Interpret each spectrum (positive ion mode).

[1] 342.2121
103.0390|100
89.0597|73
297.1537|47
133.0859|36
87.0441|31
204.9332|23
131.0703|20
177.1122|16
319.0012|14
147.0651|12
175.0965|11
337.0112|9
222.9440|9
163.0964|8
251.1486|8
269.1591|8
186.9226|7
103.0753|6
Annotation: Tentatively CCOC(=O)COCCOCCOCCOCCOCCO or a related isomer (C14H28O8, [M+NH4]+). (p = 0.51). Eluted at 95 s.
Structure candidates for C14H28O8 [M+NH4]+, most likely first: CCOC(=O)COCCOCCOCCOCCOCCO, p=42%; other, p=58%
Fragment ions: 297.1537 = C12H25O8+ (loss of C2H7N); 269.1591 = C11H25O7+ (loss of C3H7NO); 251.1486 = C11H23O6+ (loss of C3H9NO2); 177.1122 = C8H17O4+; 175.0965 = C8H15O4+; 163.0964 = C7H15O4+; 147.0651 = C6H11O4+; 131.0703 = C6H11O3+; 103.0753 = C5H11O2+; 103.0390 = C4H7O3+; 89.0597 = C4H9O2+; 87.0441 = C4H7O2+

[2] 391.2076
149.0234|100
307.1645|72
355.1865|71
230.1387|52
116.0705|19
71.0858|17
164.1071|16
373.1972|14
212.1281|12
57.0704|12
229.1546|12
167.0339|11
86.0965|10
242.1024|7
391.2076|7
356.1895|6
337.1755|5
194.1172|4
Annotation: Ion C17H31N2O8+, likely [M+H]+ of C17H30N2O8; structure open. Class: Carboxylic acids and derivatives. A better scan would help confirm this. (p = 0.92). Eluted at 81 s.
Structure candidates for C17H30N2O8 [M+H]+, most likely first: CC(C)CC(NCC(=O)C(O)C(O)C(O)CO)C(=O)N1CCCC1C(=O)O (in silico), p=13%; other, p=87%
Fragment ions: 391.2076 = precursor; 373.1972 = C17H29N2O7+ (loss of H2O); 355.1865 = C17H27N2O6+ (loss of 2 H2O); 337.1755 = C17H25N2O5+ (loss of 3 H2O); 307.1645 = C16H23N2O4+ (loss of CH8O4); 242.1024 = C11H16NO5+; 230.1387 = C11H20NO4+; 229.1546 = C11H21N2O3+; 212.1281 = C11H18NO3+; 194.1172 = C11H16NO2+; 167.0339 = C8H7O4+; 164.1071 = C10H14NO+; 149.0234 = C8H5O3+; 116.0705 = C5H10NO2+; 86.0965 = C5H12N+; 71.0858 = C5H11+; 57.0704 = C4H9+

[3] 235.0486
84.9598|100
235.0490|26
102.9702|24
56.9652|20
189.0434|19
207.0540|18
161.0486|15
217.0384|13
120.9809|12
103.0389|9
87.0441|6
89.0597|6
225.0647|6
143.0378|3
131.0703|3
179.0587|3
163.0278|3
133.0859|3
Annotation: Probably not a sample metabolite as such: calcium adduct ion, CaC7H15O6+. (p = 0.77). Eluted at 90 s.

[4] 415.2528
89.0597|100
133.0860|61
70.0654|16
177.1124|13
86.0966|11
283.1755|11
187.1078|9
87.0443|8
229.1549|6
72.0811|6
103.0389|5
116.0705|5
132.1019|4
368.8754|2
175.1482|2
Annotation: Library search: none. No formula scored well. Fragments with one fitting formula: 89.0597 C4H9O2+, 87.0443 C4H7O2+, 86.0966 C5H12N+, 72.0811 C4H10N+, 70.0654 C4H8N+. Possible markers: 89.0597 (polyethylene glycol unit), 70.0654 (proline immonium). Eluted at 99 s.

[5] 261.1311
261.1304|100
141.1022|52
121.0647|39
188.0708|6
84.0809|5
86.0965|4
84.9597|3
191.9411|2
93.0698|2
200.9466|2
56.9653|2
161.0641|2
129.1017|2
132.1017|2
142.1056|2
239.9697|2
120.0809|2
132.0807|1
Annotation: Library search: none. No formula scored well. Fragments with one fitting formula: 141.1022 C7H13N2O+, 121.0647 C8H9O+, 86.0965 C5H12N+, 84.0809 C5H10N+. Eluted at 94 s.

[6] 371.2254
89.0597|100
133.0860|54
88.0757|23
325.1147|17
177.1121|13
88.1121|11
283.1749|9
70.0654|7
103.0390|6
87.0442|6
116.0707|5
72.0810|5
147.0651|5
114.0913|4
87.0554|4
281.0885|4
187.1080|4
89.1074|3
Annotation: Likely Octaethylene glycol, OCCOCCOCCOCCOCCOCCOCCOCCO (C16H34O9, [M+H]+). (p = 0.82). Eluted at 89 s.
Structure candidates for C16H34O9 [M+H]+, most likely first: Octaethylene glycol, OCCOCCOCCOCCOCCOCCOCCOCCO, p=82%; other, p=18%
Fragment ions: 283.1749 = C12H27O7+ from *OCCOCCOCCOCCOCCOCCO; 177.1121 = C8H17O4+ from *CCOCCOCCOCCO; 147.0651 = C6H11O4+; 103.0390 = C4H7O3+; 89.0597 = C4H9O2+ from *CCOCCO; 87.0442 = C4H7O2+

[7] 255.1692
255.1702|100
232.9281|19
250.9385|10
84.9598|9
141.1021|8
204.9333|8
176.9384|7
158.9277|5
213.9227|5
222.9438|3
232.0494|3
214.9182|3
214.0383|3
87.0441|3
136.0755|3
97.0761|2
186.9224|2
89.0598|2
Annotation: Best ion formula, uncertain: C13H23N2O3+. A better scan would help confirm this. Eluted at 92 s.

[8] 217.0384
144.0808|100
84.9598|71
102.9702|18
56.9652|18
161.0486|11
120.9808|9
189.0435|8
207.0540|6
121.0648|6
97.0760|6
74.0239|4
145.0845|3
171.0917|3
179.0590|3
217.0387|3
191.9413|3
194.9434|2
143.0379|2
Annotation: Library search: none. No formula scored well. Fragments with one fitting formula: 97.0760 C5H9N2+. Eluted at 91 s.

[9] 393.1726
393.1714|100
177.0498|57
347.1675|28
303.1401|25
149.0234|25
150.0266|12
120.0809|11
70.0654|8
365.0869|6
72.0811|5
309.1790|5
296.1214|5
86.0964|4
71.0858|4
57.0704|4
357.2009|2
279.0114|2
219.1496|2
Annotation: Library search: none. No formula scored well. Losses from the precursor: CH2O2 to 347.1675. Fragments with one fitting formula: 120.0809 C8H10N+, 86.0964 C5H12N+, 72.0811 C4H10N+, 71.0858 C5H11+, 70.0654 C4H8N+, 57.0704 C4H9+. Possible markers: 120.0809 (phenylalanine immonium). Eluted at 96 s.

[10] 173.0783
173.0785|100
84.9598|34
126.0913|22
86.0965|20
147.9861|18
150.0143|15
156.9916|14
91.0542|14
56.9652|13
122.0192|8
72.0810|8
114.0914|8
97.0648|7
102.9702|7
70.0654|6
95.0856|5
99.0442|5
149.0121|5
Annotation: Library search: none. No formula scored well. Fragments with one fitting formula: 99.0442 C5H7O2+, 70.0654 C4H8N+. Possible markers: 70.0654 (proline immonium). Eluted at 79 s.

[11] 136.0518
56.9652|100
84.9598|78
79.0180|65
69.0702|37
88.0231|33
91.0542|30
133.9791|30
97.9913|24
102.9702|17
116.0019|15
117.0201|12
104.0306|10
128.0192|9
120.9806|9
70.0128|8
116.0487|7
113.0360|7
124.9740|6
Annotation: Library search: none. No formula scored well. Fragments with one fitting formula: 91.0542 C7H7+, 79.0180 C5H3O+, 69.0702 C5H9+. Possible markers: 91.0542 (benzyl or tropylium). Eluted at 88 s.

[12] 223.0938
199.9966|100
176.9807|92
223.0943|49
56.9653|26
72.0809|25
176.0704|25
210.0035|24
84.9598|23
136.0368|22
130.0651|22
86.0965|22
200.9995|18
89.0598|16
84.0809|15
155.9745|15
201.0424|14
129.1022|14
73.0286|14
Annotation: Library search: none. No formula scored well. Fragments with one fitting formula: 130.0651 C9H8N+, 129.1022 C6H13N2O+, 89.0598 C4H9O2+, 86.0965 C5H12N+, 84.0809 C5H10N+, 73.0286 C3H5O2+, 72.0809 C4H10N+. Possible markers: 130.0651 (indole methylene), 89.0598 (polyethylene glycol unit), 86.0965 (leucine or isoleucine immonium). Eluted at 79 s.

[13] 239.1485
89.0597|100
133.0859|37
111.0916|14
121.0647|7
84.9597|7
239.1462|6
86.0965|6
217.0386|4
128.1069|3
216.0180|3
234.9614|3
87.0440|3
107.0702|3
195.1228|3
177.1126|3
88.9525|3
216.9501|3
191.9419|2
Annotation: Likely pentaethylene glycol, OCCOCCOCCOCCOCCO (C10H22O6, [M+H]+). (p = 0.83). Eluted at 92 s.
Structure candidates for C10H22O6 [M+H]+, most likely first: pentaethylene glycol, OCCOCCOCCOCCOCCO, p=83%; other, p=17%
Fragment ions: 239.1462 = precursor; 121.0647 = C8H9O+; 89.0597 = C4H9O2+ from *CCOCCO

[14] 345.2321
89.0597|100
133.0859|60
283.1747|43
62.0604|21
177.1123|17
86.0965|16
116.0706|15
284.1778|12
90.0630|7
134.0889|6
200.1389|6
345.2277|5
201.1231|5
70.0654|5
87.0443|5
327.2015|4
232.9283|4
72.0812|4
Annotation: Best ion formula, uncertain: C14H34NO8+. What was isolated is the M+1 isotope of that ion. (p = 0.52). Eluted at 94 s.

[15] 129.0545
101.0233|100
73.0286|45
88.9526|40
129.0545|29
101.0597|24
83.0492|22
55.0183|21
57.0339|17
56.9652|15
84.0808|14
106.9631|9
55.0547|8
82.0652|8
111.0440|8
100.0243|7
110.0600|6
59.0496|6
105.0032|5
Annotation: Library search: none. No formula scored well. Losses from the precursor: CO to 101.0597, C2H4 to 101.0233, CH2O2 to 83.0492. Fragments with one fitting formula: 111.0440 C6H7O2+, 101.0597 C5H9O2+, 101.0233 C4H5O3+, 83.0492 C5H7O+, 73.0286 C3H5O2+, 59.0496 C3H7O+, 57.0339 C3H5O+, 55.0547 C4H7+, 55.0183 C3H3O+. Eluted at 82 s.

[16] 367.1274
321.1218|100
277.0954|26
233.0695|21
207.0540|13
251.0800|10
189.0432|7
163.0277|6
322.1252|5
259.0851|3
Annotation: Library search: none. Candidate ion formulas, none certain: C16H25NaO6P+ (score 0.12, explains 91%). Losses from the precursor: CH2O2 to 321.1218. Eluted at 93 s.

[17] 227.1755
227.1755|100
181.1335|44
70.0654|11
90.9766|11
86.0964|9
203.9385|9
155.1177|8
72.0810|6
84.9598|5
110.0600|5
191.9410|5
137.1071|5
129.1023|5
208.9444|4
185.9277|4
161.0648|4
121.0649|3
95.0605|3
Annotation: Best ion formula, uncertain: C12H23N2O2+. (p = 0.63). Eluted at 86 s.
Fragment ions: 227.1755 = precursor; 181.1335 = C10H17N2O+ (loss of C2H6O); 155.1177 = C8H15N2O+ (loss of C4H8O); 137.1071 = C8H13N2+ (loss of C4H10O2); 129.1023 = C6H13N2O+ (loss of C6H10O); 121.0649 = C8H9O+; 110.0600 = C6H8NO+; 95.0605 = C5H7N2+; 86.0964 = C5H12N+; 72.0810 = C4H10N+; 70.0654 = C4H8N+

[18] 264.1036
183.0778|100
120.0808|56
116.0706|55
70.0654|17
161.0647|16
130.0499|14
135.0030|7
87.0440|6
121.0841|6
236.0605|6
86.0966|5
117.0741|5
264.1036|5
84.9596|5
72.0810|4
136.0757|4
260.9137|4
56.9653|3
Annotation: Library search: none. No formula scored well. Fragments with one fitting formula: 120.0808 C8H10N+, 87.0440 C4H7O2+, 86.0966 C5H12N+, 70.0654 C4H8N+. Possible markers: 120.0808 (phenylalanine immonium), 70.0654 (proline immonium). Eluted at 87 s.

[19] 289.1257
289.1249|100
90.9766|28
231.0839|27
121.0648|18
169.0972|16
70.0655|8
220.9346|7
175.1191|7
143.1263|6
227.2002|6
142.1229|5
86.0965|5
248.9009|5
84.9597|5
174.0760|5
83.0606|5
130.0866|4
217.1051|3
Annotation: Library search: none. No formula scored well. Fragments with one fitting formula: 169.0972 C8H13N2O2+, 142.1229 C8H16NO+, 130.0866 C6H12NO2+, 121.0648 C8H9O+, 86.0965 C5H12N+, 83.0606 C4H7N2+, 70.0655 C4H8N+. Possible markers: 86.0965 (leucine or isoleucine immonium), 70.0655 (proline immonium). Eluted at 83 s.

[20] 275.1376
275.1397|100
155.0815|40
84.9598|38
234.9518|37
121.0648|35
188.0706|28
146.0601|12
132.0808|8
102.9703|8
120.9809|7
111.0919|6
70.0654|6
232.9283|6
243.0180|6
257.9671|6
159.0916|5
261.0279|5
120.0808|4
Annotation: Probably not a sample metabolite as such: calcium adduct ion, CaC9H26NO4Na+. (p = 0.53). Eluted at 87 s.

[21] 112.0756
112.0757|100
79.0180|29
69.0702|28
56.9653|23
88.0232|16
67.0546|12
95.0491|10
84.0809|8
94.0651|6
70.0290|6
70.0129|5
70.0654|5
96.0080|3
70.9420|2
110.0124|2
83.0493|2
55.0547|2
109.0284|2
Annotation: Composition C6H10NO+; not identified further. Eluted at 91 s.

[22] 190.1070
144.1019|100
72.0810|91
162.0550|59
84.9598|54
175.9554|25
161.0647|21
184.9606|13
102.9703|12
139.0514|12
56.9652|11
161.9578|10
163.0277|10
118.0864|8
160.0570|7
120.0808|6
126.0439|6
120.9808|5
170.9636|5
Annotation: Composition C8H16NO4+; not identified further. A better scan would help confirm this. Eluted at 84 s.

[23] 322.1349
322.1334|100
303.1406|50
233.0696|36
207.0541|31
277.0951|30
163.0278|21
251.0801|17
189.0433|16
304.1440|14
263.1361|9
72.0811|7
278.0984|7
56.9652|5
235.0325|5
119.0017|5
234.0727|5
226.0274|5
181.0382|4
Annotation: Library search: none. No formula scored well. Fragments with one fitting formula: 72.0811 C4H10N+. Eluted at 96 s.

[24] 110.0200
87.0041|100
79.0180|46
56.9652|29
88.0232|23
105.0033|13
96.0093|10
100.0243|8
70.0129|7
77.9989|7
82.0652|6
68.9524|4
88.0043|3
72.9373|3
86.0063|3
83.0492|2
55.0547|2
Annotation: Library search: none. No formula scored well. Eluted at 87 s.

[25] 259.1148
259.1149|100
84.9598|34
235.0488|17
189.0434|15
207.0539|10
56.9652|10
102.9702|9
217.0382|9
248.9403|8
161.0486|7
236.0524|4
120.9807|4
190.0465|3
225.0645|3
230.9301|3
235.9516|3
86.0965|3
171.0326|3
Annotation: Best ion formula, uncertain: C10H20NaO6+. Another ion of the same compound would help confirm this. Eluted at 99 s.

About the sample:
Organism: Homo sapiens
Acquired on: Q Exactive
Study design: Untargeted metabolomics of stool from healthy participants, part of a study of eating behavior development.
This injection: clinical group: healthy; extract: ethanol-water (9:1); method: C18 RP-UHPLC, Q Exactive, positive mode; material: stool
Project: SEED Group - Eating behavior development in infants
